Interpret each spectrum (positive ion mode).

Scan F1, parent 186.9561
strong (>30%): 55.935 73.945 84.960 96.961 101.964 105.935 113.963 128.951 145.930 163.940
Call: Reads as inorganic or metal-containing ion. Retention time: 898 s.

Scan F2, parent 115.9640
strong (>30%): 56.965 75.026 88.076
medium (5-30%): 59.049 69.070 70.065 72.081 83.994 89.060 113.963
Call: No confident match or formula. Retention time: 891 s.

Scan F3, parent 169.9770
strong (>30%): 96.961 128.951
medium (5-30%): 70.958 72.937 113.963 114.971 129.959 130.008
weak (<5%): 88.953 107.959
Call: Probably not a sample metabolite as such: iron adduct ion, FeC4H6N2O2+. Retention time: 891 s.

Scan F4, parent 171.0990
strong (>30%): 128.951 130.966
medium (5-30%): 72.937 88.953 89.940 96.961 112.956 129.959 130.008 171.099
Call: The ion is C7H16NaO3+. Another ion of the same compound would help confirm this. Much of the strong signal is not assigned to this ion. Retention time: 899 s.

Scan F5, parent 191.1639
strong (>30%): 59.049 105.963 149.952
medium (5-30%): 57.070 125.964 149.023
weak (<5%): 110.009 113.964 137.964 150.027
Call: Likely formula C10H22O3 ([M+H]+, ion C10H23O3+). Much of the strong signal is not assigned to this ion. Retention time: 886 s.

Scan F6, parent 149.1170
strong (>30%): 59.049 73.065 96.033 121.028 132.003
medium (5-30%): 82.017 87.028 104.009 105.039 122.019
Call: Likely formula C7H16O3 ([M+H]+, ion C7H17O3+). Retention time: 894 s.

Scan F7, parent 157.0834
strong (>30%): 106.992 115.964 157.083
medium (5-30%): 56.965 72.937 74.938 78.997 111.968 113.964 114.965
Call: Tentative composition C6H14NaO3+. Another ion of the same compound would help confirm this. Much of the strong signal is not assigned to this ion. Retention time: 899 s.

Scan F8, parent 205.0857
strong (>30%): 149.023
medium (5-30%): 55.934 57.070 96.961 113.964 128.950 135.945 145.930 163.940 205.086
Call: Tentatively Monobutyl phthalate, CCCCOC(=O)c1ccccc1C(=O)O or a related isomer (C12H14O4, [M+H-H2O]+). Likely class: Benzene and substituted derivatives. Retention time: 897 s.
Structure candidates for C12H14O4 [M+H-H2O]+, most likely first: Monobutyl phthalate, CCCCOC(=O)c1ccccc1C(=O)O 27%; none of these 73%
Peak assignments: m/z 205.086 precursor; m/z 149.023 C8H5O3+ (loss of C4H8); m/z 57.070 C4H9+ (loss of C8H4O3)

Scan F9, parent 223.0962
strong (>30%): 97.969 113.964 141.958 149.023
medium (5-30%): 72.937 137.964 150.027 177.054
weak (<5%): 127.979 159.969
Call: The ion is C12H15O4+. Much of the strong signal is not assigned to this ion. Retention time: 894 s.

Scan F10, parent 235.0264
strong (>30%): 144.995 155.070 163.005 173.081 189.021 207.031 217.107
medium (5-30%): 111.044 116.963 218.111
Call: Probably not a sample metabolite as such: iron adduct ion, FeC7H15O5+. A better scan would help confirm this. Retention time: 899 s.

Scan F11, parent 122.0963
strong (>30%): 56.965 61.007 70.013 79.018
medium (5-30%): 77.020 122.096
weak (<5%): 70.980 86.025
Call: Tentative composition C8H12N+. The call may need more than this one scan. Much of the strong signal is not assigned to this ion. Retention time: 897 s.

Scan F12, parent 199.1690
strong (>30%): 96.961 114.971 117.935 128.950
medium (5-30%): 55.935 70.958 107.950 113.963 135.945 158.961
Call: Tentative composition C12H23O2+. Much of the strong signal is not assigned to this ion. Retention time: 893 s.

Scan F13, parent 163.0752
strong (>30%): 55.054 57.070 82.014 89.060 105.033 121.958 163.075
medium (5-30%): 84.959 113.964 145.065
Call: The ion is C10H11O2+. Retention time: 899 s.

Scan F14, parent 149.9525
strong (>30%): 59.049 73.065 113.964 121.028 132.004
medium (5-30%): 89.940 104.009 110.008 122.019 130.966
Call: No confident match or formula. Retention time: 899 s.

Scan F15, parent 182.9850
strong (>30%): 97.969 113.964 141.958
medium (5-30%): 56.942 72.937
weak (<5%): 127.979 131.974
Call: Reads as inorganic or metal-containing ion. Retention time: 891 s.

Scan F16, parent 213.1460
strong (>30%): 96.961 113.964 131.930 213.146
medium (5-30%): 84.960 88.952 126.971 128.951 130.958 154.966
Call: The ion is C10H22NaO3+. Another ion of the same compound would help confirm this. Much of the strong signal is not assigned to this ion. Retention time: 897 s.

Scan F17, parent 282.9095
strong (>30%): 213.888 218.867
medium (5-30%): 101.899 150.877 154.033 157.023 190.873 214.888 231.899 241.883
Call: Reads as inorganic or metal-containing ion. Retention time: 890 s.

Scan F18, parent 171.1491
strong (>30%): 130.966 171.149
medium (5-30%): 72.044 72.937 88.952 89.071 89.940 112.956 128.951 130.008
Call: Tentative composition C9H19N2O+. The call may need more than this one scan. Much of the strong signal is not assigned to this ion. Retention time: 899 s.

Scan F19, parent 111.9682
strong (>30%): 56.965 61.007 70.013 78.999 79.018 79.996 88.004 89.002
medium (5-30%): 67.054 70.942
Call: Unknown. Retention time: 891 s.

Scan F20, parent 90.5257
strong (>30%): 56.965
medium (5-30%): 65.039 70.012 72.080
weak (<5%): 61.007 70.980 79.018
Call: No annotation. Retention time: 896 s.

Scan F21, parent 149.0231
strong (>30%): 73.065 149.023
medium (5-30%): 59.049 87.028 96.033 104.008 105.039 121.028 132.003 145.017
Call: The ion is C8H5O3+. May be an in-source fragment. Retention time: 885 s.

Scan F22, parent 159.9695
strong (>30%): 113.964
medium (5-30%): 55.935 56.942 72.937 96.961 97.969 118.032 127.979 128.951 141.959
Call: Reads as inorganic or metal-containing ion. Retention time: 889 s.

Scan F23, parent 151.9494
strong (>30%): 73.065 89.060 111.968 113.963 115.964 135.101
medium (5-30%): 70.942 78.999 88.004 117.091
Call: Not annotated. Retention time: 885 s.

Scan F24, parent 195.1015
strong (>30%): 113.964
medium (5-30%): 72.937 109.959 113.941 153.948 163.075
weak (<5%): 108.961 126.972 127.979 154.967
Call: Likely formula C11H14O3 ([M+H]+, ion C11H15O3+). Much of the strong signal is not assigned to this ion. Retention time: 897 s.

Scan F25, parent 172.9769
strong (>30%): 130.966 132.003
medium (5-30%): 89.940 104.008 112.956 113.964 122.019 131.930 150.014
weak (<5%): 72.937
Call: Reads as inorganic or metal-containing ion. Retention time: 895 s.

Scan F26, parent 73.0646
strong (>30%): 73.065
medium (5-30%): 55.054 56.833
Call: The ion is C4H9O+. A better scan would help confirm this. Retention time: 885 s.

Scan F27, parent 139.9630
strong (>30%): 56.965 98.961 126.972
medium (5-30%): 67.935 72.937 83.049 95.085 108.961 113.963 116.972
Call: Reads as inorganic or metal-containing ion. Retention time: 891 s.

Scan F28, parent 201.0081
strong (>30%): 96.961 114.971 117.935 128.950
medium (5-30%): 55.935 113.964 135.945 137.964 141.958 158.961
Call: Reads as inorganic or metal-containing ion. Retention time: 899 s.

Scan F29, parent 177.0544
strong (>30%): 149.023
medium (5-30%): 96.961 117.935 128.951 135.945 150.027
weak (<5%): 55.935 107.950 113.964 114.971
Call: [M+H-H2O]+ of C10H10O4; best candidate, uncertain: Monoethyl phthalate, CCOC(=O)c1ccccc1C(=O)O. Retention time: 896 s.
Structure candidates for C10H10O4 [M+H-H2O]+, most likely first: Monoethyl phthalate, CCOC(=O)c1ccccc1C(=O)O 52%; none of these 48%
Peak assignments: m/z 149.023 C8H5O3+ (loss of C2H4)

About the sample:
Organisms in the study include: Aspergillaceae sp., Meruliaceae sp.
Instrument: Q Exactive Plus
Study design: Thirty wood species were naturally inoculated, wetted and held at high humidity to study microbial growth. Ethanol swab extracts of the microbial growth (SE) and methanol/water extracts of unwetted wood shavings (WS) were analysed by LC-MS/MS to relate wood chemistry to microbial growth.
Extract: ethanol swab extract
Material: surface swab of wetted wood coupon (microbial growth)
Method: reverse phase LC-MS/MS, Q Exactive Plus
Dataset: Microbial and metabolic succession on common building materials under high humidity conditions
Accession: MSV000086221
